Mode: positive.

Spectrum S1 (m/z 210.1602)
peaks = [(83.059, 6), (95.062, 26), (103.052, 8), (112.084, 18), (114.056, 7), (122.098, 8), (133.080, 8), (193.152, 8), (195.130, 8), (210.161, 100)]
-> Ion C11H20N3O+, likely [M+H]+ of C11H19N3O; structure open. It comes off at 1.9 min.

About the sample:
Organism: Homo sapiens
Mass spectrometer: maXis
Clinical group: liver cirrhosis
Extract: methanol-water (1:1)
Material: feces
Method: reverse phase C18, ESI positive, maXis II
Project: twin study
